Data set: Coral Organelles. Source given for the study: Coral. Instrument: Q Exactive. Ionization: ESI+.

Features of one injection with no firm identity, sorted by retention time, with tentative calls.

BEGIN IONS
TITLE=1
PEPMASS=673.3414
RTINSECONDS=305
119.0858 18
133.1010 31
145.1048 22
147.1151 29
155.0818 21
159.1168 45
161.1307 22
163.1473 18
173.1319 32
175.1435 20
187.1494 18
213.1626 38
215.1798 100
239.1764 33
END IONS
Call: Ion formula probably C33H53O14+. This ion alone may not settle the call.

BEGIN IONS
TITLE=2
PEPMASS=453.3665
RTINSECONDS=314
210.1845 100 C13H24NO+
211.1872 11
227.2103 12
436.3408 4
END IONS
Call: Ion formula probably C26H49N2O4+. Estimated probability 0.85.

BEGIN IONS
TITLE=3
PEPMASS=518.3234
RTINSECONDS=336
104.1091 18
107.0907 10
125.0012 6
138.0937 5
181.1001 5
184.0742 100 C5H15NO4P+
185.0817 9 C9H13O4+
195.0354 5
215.0108 5 C8H8O5P+
223.0313 6
263.0558 5
376.3259 15
395.1543 5
518.3215 6 C26H49NO7P+ (precursor)
END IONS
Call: A weak lead: LPC 18:3, C26H48NO7P, [M+H]+. Estimated probability 0.59.

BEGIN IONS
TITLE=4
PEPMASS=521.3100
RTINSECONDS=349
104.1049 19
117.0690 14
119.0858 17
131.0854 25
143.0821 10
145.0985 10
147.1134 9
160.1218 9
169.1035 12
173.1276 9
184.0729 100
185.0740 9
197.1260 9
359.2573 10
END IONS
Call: By mass alone: 147.1134 C6H15N2O2+, 143.0821 C6H11N2O2+, 131.0854 C10H11+, 119.0858 C9H11+. No confident formula. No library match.

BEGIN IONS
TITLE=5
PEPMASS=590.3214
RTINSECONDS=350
104.1063 54 C5H14NO+
146.9830 31
184.0730 8
240.0984 4
364.0185 5
367.1978 6
385.2764 6
407.2499 4
487.2190 5
503.1961 5
531.2501 100 C27H41NaO7P+ loss of C3H9N
532.2491 30
533.2599 5
590.3254 6 C30H50NNaO7P+ (precursor)
END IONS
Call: Probably LPC 22:6, C30H50NO7P, as [M+Na]+. This ion alone may not settle the call. Estimated probability 0.79.

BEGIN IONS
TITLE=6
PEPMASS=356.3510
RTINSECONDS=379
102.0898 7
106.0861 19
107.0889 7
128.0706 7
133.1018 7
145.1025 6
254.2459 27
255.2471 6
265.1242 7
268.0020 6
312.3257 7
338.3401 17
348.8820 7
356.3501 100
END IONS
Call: Neutral losses: H2O to 338.3401. By mass alone: 133.1018 C10H13+, 128.0706 C6H10NO2+, 106.0861 C4H12NO2+. No confident formula. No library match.

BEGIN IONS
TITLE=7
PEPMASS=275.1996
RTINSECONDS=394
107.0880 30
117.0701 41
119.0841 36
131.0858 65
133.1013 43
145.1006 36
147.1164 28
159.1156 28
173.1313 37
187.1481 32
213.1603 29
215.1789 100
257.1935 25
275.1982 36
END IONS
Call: Neutral losses: C2H4O2 to 215.1789. By mass alone: 147.1164 C11H15+, 133.1013 C10H13+, 131.0858 C10H11+, 117.0701 C9H9+. No confident formula. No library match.

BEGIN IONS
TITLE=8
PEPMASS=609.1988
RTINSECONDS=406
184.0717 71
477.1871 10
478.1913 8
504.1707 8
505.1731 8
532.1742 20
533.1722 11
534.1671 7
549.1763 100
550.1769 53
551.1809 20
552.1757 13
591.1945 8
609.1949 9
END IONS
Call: Neutral losses: C2H4O2 to 549.1763. Candidate ion formulas, none certain: C28H32F3N4O6S+, score 0.13. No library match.

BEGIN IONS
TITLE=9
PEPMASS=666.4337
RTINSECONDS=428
105.0652 5
121.1039 4
160.0967 4 C7H14NO3+
184.0734 8 C10H11NNaO+
218.0747 4
403.9893 4
507.3435 6 C31H48NaO4+
521.1768 4
563.3214 8
564.3458 10
607.3616 100 C35H52NaO7+ loss of C3H9N
608.3616 38
609.3696 16
622.0269 20
END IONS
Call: Tentatively CCC=CCC=CCC=CCC=CCC=CCC=CCC=CCCCCCC(=O)OCC(O)COC(OCC[N+](C)(C)C)C(=O)[O-] or a related isomer (C38H61NO7, [M+Na]+). This ion alone may not settle the call. Estimated probability 0.70.

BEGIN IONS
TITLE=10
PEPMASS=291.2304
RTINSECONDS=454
105.0711 100
107.0860 65 C8H11+
119.0865 50 C9H11+
121.1021 93 C9H13+
133.1015 36 C10H13+
135.1170 74 C10H15+
147.1169 80 C11H15+
149.1331 55 C11H17+
161.1316 48
163.1466 34
175.1484 46 C13H19+
189.1307 35
241.1915 49
291.2298 40 C19H31O2+ (precursor)
END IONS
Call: Ion formula probably C19H31O2+. Estimated probability 0.80.

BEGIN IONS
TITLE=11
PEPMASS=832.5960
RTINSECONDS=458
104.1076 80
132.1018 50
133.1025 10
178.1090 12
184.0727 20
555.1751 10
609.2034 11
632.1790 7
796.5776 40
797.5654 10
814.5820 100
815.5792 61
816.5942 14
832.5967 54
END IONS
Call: By mass alone: 132.1018 C6H14NO2+, 104.1076 C5H14NO+. Often a marker: 104.1076 (choline); isomers are possible. No confident formula. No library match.

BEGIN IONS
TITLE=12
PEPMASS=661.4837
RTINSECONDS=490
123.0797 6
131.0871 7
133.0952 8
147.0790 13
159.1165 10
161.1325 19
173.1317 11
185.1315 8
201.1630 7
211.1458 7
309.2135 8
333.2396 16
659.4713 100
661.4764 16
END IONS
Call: By mass alone: 161.1325 C12H17+, 159.1165 C12H15+. No confident formula. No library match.

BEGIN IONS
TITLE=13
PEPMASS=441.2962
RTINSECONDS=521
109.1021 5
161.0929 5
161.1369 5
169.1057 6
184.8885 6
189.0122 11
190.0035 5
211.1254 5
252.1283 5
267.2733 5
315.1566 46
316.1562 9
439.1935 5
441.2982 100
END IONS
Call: Ion formula C26H42NaO4+; adduct and structure open. This scan alone may not settle the call.
